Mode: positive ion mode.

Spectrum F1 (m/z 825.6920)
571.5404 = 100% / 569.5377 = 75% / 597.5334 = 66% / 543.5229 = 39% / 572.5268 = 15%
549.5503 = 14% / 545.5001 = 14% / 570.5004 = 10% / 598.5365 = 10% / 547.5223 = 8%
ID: The ion is C51H94NaO6+. A better scan would help confirm this. Retention time: 69.2 min.

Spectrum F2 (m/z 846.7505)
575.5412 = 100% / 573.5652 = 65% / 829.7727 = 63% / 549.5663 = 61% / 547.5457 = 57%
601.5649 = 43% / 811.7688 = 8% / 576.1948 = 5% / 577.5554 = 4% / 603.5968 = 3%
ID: The ion is C53H100NO6+. Likely class: Glycerolipids. A better scan would help confirm this. (p = 0.97). Retention time: 69.3 min.
Peaks: m/z 547.5457 C37H71O2+ | m/z 575.5412 C38H71O3+

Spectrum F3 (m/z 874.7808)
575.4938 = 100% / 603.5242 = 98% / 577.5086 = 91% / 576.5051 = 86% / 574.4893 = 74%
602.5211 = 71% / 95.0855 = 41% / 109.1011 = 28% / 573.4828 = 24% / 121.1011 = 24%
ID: The ion is C55H104NO6+. Likely class: Glycerolipids. (p = 0.92). Retention time: 69.3 min.
Peaks: m/z 95.0855 C7H11+ | m/z 109.1011 C8H13+ | m/z 121.1011 C9H13+ | m/z 577.5086 C36H67NO4+• | m/z 603.5242 C38H69NO4+•

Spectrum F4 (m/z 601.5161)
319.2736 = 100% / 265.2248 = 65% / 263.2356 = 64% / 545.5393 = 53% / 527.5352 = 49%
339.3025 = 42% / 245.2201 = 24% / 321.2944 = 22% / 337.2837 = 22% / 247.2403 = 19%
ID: Ion formula probably C39H69O4+. A better scan would help confirm this. Much of the strong signal is not assigned to this ion. Retention time: 69.4 min.

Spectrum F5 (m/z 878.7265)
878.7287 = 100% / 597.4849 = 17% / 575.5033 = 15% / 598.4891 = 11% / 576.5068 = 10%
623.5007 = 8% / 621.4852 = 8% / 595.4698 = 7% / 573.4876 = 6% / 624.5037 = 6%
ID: No confident formula. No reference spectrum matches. Retention time: 69.5 min.

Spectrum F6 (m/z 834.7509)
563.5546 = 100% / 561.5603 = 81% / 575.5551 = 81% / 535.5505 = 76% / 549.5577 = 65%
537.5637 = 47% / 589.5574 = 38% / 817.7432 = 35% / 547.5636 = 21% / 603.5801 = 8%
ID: Ion formula probably C52H100NO6+. Retention time: 69.6 min.

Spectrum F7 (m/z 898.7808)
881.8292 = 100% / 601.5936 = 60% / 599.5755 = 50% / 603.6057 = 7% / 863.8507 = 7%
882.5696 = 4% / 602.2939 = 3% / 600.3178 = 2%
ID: The ion is C57H104NO6+. Likely class: Glycerolipids. A better scan would help confirm this. (p = 0.98). Retention time: 69.6 min.
Peaks: m/z 599.5755 C41H75O2+ | m/z 601.5936 C41H77O2+ | m/z 603.6057 C41H79O2+

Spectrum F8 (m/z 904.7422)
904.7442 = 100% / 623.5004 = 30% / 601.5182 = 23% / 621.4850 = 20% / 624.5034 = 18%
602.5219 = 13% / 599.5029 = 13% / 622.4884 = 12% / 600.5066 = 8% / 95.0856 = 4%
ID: Low-mass fragments fit 95.0856 C7H11+. No confident formula. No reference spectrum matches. Retention time: 69.6 min.

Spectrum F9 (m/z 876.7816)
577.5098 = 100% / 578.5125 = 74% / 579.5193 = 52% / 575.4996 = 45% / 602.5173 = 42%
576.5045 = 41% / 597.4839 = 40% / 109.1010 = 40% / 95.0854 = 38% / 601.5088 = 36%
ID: Low-mass fragments fit 109.1010 C8H13+, 95.0854 C7H11+. No confident formula. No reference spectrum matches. Retention time: 69.7 min.

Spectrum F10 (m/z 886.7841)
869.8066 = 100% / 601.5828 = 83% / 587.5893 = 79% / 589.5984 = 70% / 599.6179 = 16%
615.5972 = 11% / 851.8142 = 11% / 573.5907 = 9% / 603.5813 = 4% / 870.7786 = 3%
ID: Ion formula probably C56H104NO6+. Retention time: 69.8 min.

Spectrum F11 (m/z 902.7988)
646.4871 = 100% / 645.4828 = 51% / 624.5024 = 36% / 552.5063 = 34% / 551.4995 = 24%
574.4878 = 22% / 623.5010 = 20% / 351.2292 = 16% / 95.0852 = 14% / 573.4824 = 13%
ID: Low-mass fragments fit 95.0852 C7H11+. No confident formula. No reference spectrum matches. Retention time: 69.9 min.

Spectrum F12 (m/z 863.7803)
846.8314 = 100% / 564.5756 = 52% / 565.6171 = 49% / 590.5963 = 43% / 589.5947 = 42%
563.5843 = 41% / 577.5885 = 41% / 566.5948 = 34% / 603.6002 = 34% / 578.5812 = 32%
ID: Ion formula probably C53H103N2O6+. This ion alone may not settle the call. Retention time: 69.9 min.

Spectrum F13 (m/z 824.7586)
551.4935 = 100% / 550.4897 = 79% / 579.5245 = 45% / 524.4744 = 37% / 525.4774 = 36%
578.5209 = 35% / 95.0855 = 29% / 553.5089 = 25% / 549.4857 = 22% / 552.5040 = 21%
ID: Ion formula probably C51H100NO6+. The selected precursor is its M+2 isotope peak. Retention time: 69.9 min.

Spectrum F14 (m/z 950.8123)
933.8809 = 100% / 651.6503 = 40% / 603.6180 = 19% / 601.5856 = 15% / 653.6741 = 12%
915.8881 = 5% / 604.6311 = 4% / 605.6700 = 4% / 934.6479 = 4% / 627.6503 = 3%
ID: The ion is C61H108NO6+. A better scan would help confirm this. Much of the strong signal is not assigned to this ion. Retention time: 70.0 min.

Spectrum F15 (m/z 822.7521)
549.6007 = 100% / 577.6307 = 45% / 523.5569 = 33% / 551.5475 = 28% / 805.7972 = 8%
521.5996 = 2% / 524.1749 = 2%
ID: Ion formula probably C51H100NO6+. A better scan would help confirm this. Retention time: 70.1 min.

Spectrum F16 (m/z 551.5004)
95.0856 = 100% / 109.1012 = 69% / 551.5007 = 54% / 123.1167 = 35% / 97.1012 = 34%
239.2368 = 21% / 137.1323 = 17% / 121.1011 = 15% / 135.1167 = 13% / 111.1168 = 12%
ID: The ion is C35H67O4+. Likely class: Glycerolipids. (p = 1.00). Retention time: 70.1 min.
Peaks: m/z 95.0856 C7H11+ | m/z 97.1012 C7H13+ | m/z 109.1012 C8H13+ | m/z 111.1168 C8H15+ | m/z 121.1011 C9H13+ | m/z 123.1167 C9H15+ | m/z 135.1167 C10H15+ | m/z 137.1323 C10H17+ | m/z 239.2368 C16H31O+ | m/z 551.5007 C35H67O4+ precursor

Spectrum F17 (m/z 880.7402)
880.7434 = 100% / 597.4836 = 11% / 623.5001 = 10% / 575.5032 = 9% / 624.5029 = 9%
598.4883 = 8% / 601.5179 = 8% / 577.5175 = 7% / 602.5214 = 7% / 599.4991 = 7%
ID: Ion formula probably C55H100NaO6+. Retention time: 70.3 min.

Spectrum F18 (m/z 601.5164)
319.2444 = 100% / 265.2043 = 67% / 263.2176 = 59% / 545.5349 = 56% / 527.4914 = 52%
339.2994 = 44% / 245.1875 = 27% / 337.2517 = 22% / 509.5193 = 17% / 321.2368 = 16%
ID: Ion formula probably C39H69O4+. A better scan would help confirm this. Much of the strong signal is not assigned to this ion. Retention time: 70.4 min.

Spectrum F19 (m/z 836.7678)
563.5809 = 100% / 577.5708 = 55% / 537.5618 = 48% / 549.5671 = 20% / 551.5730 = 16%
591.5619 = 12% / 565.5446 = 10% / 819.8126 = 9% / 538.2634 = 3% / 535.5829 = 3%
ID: The ion is C52H102NO6+. A better scan would help confirm this. Retention time: 70.4 min.

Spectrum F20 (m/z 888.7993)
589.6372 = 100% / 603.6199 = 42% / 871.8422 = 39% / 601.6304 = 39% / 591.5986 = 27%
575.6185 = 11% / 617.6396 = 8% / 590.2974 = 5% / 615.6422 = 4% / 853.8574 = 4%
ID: Ion formula probably C56H106NO6+. Retention time: 70.5 min.

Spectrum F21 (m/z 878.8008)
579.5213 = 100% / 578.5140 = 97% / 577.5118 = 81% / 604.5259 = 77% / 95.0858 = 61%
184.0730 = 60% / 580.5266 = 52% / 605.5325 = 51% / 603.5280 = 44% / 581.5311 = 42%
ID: Low-mass fragments fit 95.0858 C7H11+. No confident formula. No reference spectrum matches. Retention time: 70.5 min.

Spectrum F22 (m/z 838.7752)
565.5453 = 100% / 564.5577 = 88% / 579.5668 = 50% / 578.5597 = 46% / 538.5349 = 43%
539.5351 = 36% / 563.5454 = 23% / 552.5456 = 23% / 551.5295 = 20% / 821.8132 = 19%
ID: The ion is C52H102NO6+. The selected precursor is its M+2 isotope peak. Retention time: 70.5 min.

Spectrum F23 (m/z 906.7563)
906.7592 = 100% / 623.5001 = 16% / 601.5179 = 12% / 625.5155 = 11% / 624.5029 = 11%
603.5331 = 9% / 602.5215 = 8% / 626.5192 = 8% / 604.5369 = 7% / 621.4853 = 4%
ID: No confident formula. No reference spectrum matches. Retention time: 70.5 min.

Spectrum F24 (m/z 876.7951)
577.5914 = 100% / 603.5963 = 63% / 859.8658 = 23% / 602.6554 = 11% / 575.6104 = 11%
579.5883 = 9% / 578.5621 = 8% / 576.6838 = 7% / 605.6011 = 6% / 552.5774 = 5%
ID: The ion is C55H106NO6+. Likely class: Glycerolipids. A better scan would help confirm this. (p = 0.97). Retention time: 70.7 min.
Peaks: m/z 575.6104 C40H79O+ | m/z 577.5914 C39H77O2+

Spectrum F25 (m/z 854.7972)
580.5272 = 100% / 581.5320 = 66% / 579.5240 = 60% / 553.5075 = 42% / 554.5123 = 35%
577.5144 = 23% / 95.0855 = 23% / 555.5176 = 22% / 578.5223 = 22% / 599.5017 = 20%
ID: Low-mass fragments fit 95.0855 C7H11+. No confident formula. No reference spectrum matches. Retention time: 70.9 min.

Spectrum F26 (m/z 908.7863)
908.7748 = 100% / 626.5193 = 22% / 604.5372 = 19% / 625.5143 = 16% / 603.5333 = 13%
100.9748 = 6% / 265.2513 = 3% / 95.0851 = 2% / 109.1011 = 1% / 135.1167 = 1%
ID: Low-mass fragments fit 135.1167 C10H15+, 109.1011 C8H13+, 95.0851 C7H11+. No confident formula. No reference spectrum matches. Retention time: 70.9 min.

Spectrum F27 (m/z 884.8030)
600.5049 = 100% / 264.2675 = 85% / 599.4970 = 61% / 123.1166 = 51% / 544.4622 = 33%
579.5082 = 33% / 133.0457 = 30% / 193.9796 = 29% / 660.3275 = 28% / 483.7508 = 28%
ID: Ion formula probably C57H106NO5+. A better scan would help confirm this. Retention time: 71.3 min.

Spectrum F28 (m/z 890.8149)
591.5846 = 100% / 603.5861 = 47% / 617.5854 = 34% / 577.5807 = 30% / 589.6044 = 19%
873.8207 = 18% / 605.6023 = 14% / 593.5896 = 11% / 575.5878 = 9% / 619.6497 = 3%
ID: Ion formula probably C56H108NO6+. A better scan would help confirm this. Retention time: 71.4 min.

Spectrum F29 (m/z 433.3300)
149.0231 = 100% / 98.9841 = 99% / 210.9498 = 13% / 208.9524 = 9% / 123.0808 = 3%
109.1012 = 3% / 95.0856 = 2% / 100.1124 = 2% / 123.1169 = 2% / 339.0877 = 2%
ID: Ion formula probably C27H45O4+. Much of the strong signal is not assigned to this ion. Retention time: 71.5 min.

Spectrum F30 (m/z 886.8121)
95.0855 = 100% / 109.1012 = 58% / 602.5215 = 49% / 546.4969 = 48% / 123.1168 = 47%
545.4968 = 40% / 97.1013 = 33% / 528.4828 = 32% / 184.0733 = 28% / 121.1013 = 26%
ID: Low-mass fragments fit 123.1168 C9H15+, 121.1013 C9H13+, 109.1012 C8H13+, 97.1013 C7H13+, 95.0855 C7H11+. No confident formula. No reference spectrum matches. Retention time: 71.5 min.

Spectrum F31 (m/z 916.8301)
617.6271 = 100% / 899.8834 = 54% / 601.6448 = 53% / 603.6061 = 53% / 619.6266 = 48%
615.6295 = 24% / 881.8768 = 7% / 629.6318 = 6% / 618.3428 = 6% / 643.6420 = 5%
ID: Ion formula probably C58H110NO6+. Retention time: 71.5 min.

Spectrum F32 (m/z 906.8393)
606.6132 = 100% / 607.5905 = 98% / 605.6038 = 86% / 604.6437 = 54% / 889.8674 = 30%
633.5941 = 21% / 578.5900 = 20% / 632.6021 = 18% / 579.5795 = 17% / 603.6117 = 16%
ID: Ion formula probably C57H110NO6+. The selected precursor is its M+2 isotope peak. Retention time: 71.5 min.

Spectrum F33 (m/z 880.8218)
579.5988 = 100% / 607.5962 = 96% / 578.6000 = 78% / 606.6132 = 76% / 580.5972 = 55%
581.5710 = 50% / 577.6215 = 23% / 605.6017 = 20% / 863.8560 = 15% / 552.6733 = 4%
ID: The ion is C55H108NO6+. The selected precursor is its M+2 isotope peak. Retention time: 71.5 min.

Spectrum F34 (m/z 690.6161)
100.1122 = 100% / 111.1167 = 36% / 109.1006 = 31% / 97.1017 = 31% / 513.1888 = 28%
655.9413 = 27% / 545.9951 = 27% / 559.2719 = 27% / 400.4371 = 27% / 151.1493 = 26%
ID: Ion formula probably C47H80NO2+. Retention time: 71.5 min.

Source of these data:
Organism: Mus musculus
Instrument: LTQ Orbitrap Velos Pro
Study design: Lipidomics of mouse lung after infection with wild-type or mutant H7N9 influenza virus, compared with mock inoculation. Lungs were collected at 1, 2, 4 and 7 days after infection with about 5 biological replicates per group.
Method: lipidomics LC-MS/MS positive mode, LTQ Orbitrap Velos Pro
Time: 1 days
Material: lung
Project: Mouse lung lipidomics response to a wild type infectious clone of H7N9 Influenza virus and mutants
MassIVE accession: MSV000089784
